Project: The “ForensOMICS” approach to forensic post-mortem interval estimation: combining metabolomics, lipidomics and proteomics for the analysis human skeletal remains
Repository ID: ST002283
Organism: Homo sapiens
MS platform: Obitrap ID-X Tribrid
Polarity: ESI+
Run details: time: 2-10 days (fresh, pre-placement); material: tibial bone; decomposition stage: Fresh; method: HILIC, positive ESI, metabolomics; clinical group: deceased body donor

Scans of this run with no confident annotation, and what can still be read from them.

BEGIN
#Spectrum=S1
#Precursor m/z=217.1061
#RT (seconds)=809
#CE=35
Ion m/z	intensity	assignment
83.0487	4741	C5H7O+
91.8675	4102
111.0433	5161	C6H7O2+
111.9717	3899
114.0079	3945
155.0700	6860	C8H11O3+ (loss of C2H6O2)
173.0800	10000	C8H13O4+ (loss of C2H4O)
END
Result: Ion C10H17O5+, likely [M+H]+ of C10H16O5; structure open.
Ranked candidates: Lactone G (AA-DEG), O=C1CCCCC(=O)OCCOCCO1 as [M+H]+ (30%); bis(2-hydroxyethyl) hexanedioate, O=C(CCCCC(=O)OCCO)OCCO as [M+H-H2O]+ (17%); none of these (53%)

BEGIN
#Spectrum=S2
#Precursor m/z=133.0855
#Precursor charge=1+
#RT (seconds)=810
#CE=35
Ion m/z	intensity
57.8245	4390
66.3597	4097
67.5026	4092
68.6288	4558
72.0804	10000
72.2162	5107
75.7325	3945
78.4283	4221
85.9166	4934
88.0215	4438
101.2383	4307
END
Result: Ion C6H13O3+, likely [M+H]+ of C6H12O3; structure open. Some main peaks are unassigned, so the spectrum may be mixed.

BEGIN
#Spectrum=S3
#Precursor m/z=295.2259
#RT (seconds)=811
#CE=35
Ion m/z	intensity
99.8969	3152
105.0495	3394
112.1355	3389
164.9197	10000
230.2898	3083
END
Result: Ion formula probably C18H31O3+. A better scan would help confirm this. Some main peaks are unassigned, so the spectrum may be mixed. The spectrum may be mixed.

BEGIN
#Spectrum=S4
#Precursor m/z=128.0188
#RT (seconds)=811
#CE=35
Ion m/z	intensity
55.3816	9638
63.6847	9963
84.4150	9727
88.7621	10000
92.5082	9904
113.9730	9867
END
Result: Likely inorganic or metal-containing ion. A better scan would help confirm this.

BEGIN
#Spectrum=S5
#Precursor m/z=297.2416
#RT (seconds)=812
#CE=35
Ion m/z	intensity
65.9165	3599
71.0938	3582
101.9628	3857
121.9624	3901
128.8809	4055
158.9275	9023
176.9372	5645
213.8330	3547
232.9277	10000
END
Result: Ion formula probably C18H33O3+. A better scan would help confirm this. Some main peaks are unassigned, so the spectrum may be mixed.

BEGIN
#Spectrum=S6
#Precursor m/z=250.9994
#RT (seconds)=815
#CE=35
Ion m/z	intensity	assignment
59.0488	10000	C3H7O+
86.1311	1313
98.9836	7466
147.3280	1289
147.3468	1609
147.3581	2297
147.3666	2319
147.3757	1802
147.7299	1385
173.4590	3672
175.5623	1400
END
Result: Ion formula probably C6H14Cl2O4P+. The spectrum may be mixed.
Ranked candidates for C6H13Cl2O4P [M+H]+: Bis-(1-chloro-2-propyl) phosphate, CC(CCl)OP(=O)(O)OC(C)CCl (29%); none of these (71%)

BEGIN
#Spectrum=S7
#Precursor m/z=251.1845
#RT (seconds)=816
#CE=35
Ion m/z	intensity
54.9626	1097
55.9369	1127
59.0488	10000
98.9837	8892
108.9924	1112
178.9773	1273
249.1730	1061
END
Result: Composition C12H27O5+; not identified further. A better scan would help confirm this. Some main peaks are unassigned, so the spectrum may be mixed. The spectrum may be mixed.

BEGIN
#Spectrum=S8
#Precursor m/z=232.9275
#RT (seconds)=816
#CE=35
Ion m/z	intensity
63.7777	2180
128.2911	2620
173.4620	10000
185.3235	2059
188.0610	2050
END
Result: Ion formula probably C4H3NaO6PS+. A better scan would help confirm this. Some main peaks are unassigned, so the spectrum may be mixed.

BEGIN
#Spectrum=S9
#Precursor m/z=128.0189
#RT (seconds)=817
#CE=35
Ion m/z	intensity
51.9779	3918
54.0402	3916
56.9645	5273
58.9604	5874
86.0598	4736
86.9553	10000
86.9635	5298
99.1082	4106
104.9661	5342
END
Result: Likely inorganic or metal-containing ion. The spectrum may be mixed.

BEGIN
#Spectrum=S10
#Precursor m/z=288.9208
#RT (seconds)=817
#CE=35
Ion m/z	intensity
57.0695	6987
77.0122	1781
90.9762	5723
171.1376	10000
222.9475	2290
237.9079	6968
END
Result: Formula: undetermined. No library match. The spectrum may be mixed.

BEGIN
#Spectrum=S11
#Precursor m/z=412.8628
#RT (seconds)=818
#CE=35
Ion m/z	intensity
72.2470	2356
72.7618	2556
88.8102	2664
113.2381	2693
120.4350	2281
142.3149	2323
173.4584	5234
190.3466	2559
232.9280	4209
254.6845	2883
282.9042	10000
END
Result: Likely inorganic or metal-containing ion. A better scan would help confirm this.

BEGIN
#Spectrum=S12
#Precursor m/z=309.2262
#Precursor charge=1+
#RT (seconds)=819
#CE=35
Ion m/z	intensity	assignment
59.0489	10000	C3H7O+
117.0906	1947	C6H13O2+
167.9922	1520
256.9410	1595
END
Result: Likely PPG (5), CC(O)COC(C)COC(C)COC(C)COC(C)CO (C15H32O6, [M+H]+).
Ranked candidates for C15H32O6 [M+H]+: PPG (5), CC(O)COC(C)COC(C)COC(C)COC(C)CO (83%); CC(O)COC(C)COCC(C)OCC(C)OCC(C)O (7%); none of these (10%)

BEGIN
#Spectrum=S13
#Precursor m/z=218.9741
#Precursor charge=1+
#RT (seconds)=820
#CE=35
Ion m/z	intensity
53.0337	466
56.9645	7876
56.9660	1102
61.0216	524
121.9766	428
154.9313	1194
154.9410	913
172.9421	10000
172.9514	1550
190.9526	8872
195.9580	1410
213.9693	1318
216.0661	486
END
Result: Likely inorganic or metal-containing ion.

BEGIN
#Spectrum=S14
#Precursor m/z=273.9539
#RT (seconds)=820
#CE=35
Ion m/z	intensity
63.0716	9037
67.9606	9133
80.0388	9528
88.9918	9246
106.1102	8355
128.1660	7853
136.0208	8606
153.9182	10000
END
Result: Likely inorganic or metal-containing ion. A better scan would help confirm this.

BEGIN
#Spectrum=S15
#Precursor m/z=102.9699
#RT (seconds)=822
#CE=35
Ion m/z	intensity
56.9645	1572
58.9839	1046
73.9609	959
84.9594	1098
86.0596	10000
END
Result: Neutral losses: H2O to 84.9594, CH2O2 to 56.9645. Formula: undetermined. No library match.

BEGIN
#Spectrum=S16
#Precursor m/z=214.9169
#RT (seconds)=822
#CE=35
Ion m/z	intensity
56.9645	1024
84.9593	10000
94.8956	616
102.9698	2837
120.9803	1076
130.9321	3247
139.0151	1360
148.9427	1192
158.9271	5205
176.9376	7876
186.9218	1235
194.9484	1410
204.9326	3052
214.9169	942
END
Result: Likely inorganic or metal-containing ion.

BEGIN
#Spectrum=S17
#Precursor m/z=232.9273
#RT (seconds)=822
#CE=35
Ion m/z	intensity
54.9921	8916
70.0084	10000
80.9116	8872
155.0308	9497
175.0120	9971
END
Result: Ion formula probably C4H3NaO6PS+. A better scan would help confirm this. Some main peaks are unassigned, so the spectrum may be mixed.

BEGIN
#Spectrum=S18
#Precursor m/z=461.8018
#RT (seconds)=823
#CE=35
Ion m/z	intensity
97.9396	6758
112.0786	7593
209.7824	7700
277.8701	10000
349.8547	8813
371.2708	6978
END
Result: Likely inorganic or metal-containing ion.

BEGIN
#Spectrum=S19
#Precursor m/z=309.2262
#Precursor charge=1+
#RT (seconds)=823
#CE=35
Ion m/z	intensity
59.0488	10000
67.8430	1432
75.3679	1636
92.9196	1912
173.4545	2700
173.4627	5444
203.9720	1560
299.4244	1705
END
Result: [M+H]+ of C15H32O6; best candidate, uncertain: PPG (5), CC(O)COC(C)COC(C)COC(C)COC(C)CO. Some main peaks are unassigned, so the spectrum may be mixed.

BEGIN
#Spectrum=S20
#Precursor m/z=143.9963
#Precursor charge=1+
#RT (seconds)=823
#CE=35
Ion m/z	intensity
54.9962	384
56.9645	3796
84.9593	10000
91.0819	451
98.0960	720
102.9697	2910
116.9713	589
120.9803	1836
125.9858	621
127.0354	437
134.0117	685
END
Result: Likely inorganic or metal-containing ion.

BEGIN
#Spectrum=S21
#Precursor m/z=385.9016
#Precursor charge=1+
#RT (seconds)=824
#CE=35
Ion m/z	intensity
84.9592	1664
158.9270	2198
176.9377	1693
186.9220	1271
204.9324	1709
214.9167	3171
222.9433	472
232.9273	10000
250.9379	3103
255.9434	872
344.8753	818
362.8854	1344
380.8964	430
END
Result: Likely inorganic or metal-containing ion.

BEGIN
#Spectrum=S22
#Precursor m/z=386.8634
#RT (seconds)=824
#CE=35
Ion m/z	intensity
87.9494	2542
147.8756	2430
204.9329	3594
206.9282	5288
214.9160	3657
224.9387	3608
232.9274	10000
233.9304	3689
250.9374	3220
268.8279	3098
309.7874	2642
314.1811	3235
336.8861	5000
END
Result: Likely inorganic or metal-containing ion.

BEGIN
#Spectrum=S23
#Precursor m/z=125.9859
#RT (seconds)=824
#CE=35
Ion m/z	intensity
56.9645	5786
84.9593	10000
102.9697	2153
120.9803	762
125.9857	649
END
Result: Reads as calcium adduct ion (CaC3H4NO2+).

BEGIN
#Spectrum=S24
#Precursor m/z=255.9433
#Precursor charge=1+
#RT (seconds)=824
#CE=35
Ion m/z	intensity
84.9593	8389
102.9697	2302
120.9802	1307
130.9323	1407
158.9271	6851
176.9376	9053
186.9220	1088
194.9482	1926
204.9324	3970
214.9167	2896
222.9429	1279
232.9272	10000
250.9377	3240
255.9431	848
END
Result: Likely inorganic or metal-containing ion.

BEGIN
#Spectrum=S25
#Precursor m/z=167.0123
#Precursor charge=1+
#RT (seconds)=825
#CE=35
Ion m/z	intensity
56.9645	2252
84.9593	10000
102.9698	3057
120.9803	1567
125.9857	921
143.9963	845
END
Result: Reads as calcium adduct ion (CaC5H7N2O2+).

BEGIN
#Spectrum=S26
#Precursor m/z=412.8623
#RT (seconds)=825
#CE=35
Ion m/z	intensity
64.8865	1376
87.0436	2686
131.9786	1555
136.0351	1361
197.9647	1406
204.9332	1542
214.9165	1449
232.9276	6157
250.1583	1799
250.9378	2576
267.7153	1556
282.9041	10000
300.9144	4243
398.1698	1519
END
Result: Likely inorganic or metal-containing ion.

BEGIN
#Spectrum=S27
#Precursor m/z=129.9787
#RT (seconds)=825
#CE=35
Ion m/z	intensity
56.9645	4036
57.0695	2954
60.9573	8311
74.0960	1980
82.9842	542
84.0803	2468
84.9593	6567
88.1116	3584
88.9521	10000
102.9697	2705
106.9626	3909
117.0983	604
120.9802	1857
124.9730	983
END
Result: Likely inorganic or metal-containing ion. The spectrum may be mixed.

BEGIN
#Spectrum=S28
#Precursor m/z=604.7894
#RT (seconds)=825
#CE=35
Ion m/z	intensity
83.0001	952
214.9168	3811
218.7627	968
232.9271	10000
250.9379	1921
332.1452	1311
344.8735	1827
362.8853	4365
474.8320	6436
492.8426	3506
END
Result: Likely inorganic or metal-containing ion.

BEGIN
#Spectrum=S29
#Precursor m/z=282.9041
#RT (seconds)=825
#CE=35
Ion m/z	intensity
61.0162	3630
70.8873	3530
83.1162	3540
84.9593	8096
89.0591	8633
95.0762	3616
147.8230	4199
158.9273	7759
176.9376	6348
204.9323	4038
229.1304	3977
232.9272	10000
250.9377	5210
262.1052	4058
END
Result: Likely inorganic or metal-containing ion.
